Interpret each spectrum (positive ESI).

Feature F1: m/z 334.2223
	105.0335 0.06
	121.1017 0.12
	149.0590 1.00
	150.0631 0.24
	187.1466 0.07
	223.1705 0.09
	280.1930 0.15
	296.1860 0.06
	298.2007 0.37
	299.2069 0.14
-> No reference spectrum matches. Formula: undetermined. Mass differences fit 2 H2O to 298.2007. By mass alone: 121.1017 C9H13+. Observed at 2.6 min.

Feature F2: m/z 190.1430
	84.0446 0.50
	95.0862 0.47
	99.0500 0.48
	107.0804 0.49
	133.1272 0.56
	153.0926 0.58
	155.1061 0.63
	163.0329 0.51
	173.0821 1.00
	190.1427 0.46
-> Ion formula probably C9H20NO3+. The call may need more than this one scan. Some main peaks are unassigned, so the spectrum may be mixed. Observed at 1.7 min.

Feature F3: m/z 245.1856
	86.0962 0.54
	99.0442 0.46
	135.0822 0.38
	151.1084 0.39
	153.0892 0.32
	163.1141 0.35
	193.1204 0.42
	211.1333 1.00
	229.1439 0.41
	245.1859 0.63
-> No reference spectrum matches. Formula: undetermined. By mass alone: 86.0962 C5H12N+. Observed at 2.2 min.

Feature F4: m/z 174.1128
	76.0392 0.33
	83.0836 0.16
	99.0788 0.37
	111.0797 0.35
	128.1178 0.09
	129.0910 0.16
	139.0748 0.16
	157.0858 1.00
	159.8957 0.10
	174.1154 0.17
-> Ion C8H16NO3+, likely [M+H]+ of C8H15NO3; structure open. Confidence 0.82. Observed at 2.6 min.
Peak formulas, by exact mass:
- 76.0392: C2H6NO2+
- 111.0797: C7H11O+
- 129.0910: C7H13O2+
- 139.0748: C8H11O2+
- 157.0858: C8H13O3+

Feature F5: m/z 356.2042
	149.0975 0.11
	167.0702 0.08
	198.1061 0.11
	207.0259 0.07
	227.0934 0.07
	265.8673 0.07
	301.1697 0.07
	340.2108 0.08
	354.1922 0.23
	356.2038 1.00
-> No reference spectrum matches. Formula: undetermined. Observed at 2.8 min.

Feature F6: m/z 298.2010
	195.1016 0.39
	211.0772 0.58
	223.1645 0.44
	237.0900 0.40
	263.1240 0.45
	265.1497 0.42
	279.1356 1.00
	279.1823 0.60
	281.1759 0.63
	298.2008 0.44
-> Ion formula probably C16H28NO4+. Some main peaks are unassigned, so the spectrum may be mixed. Observed at 2.8 min.

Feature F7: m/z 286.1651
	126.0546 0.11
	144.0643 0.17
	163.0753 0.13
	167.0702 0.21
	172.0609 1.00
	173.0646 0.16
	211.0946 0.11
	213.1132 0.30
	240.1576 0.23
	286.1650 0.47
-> Ion C14H24NO5+, likely [M+H]+ of C14H23NO5; structure open. A better scan would help confirm this. Confidence 0.90. Observed at 2.5 min.
Peak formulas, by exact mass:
- 126.0546: C6H8NO2+
- 167.0702: C9H11O3+
- 172.0609: C7H10NO4+
- 213.1132: C11H17O4+
- 286.1650: C14H24NO5+ precursor

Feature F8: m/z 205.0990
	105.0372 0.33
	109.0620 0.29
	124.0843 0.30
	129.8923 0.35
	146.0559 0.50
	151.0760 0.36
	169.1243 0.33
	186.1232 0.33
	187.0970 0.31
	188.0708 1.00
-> Ion formula probably C11H13N2O2+. A better scan would help confirm this. Some main peaks are unassigned, so the spectrum may be mixed. Observed at 1.6 min.

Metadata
Source: Homo sapiens
Mass spectrometer: maXis
Preparation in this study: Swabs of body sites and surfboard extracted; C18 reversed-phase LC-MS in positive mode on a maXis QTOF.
Sample metadata: method: C18 reversed phase, positive mode, maXis; material: skin swab: Ear
Data set: Surferbiome Ireland
Accession: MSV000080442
